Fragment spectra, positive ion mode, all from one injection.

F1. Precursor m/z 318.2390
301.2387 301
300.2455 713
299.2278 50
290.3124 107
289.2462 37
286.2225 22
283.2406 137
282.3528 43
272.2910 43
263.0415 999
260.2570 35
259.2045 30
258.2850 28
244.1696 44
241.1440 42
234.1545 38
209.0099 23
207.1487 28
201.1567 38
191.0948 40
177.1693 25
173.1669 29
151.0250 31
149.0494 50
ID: Ion formula probably C18H33NNaO2+. This ion alone may not settle the call. Eluted at 568 s.

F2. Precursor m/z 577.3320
560.3921 86
559.4586 46
519.4699 23
517.4268 30
416.3273 263
415.3420 999 C24H47O5+
265.3034 22
184.9256 63
ID: Likely formula C30H50O9 ([M+Na]+, ion C30H50NaO9+). This scan alone may not settle the call. Eluted at 565 s.
Structure candidates for C30H50O9 [M+Na]+, most likely first: CC(CCC(=O)OC1OC(CO)C(O)C(O)C1O)C1CCC2C3C(O)CC4CC(O)CCC4(C)C3CCC12C 0.09; deoxycholayl-24-galactoside, CC(CCC(=O)OC1OC(CO)C(O)C(O)C1O)C1CCC2C3CCC4CC(O)CCC4(C)C3CC(O)C12C 0.04; other 0.87

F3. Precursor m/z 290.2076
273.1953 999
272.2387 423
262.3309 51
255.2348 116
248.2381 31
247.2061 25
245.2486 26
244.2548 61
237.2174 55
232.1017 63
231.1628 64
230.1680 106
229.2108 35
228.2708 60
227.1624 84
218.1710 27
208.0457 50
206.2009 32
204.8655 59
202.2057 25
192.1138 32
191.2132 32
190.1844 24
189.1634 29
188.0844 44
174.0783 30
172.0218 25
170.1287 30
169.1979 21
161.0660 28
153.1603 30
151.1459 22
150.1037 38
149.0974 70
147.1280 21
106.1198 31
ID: The ion is C16H29NNaO2+. This ion alone may not settle the call. Much of the strong signal is not assigned to this ion. Eluted at 561 s.

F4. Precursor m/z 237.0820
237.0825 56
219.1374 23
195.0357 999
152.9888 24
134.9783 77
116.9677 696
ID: Probably not a sample metabolite as such: calcium adduct ion, CaC8H21O3S+. Eluted at 556 s.

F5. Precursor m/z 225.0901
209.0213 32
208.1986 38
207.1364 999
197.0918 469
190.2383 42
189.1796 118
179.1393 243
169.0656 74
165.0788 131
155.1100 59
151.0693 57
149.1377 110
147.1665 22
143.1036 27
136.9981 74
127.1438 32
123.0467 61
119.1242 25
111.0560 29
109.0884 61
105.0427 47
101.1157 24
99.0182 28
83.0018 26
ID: The ion is C15H13O2+. This scan alone may not settle the call. Much of the strong signal is not assigned to this ion. Eluted at 556 s.

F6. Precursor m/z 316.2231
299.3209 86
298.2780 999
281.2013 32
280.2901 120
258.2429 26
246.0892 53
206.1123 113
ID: The ion is C18H31NNaO2+. This ion alone may not settle the call. Much of the strong signal is not assigned to this ion. Eluted at 572 s.

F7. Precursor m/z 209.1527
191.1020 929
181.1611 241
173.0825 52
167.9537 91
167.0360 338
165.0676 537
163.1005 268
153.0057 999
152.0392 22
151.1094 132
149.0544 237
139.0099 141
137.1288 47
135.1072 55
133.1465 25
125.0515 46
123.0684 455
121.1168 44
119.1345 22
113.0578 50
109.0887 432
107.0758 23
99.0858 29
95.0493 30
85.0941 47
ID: The ion is C13H21O2+. This scan alone may not settle the call. Much of the strong signal is not assigned to this ion. Eluted at 573 s.

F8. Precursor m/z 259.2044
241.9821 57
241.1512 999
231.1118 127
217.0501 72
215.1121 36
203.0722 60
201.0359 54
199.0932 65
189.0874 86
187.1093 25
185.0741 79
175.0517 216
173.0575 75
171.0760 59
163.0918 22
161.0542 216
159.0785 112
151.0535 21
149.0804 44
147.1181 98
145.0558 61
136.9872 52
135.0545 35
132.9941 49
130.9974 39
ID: The ion is C18H27O+. This scan alone may not settle the call. Much of the strong signal is not assigned to this ion. Eluted at 560 s.

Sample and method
Species: Homo sapiens
Mass spectrometer: LTQ Orbitrap Velos
Preparation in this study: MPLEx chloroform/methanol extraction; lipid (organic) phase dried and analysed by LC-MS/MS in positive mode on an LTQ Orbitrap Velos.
Material: Calu-3 2B4 cells
Treatment: MERS-CoV delta35 mutant infection
Time: 7 hours
Method: lipidomics, positive mode
Study: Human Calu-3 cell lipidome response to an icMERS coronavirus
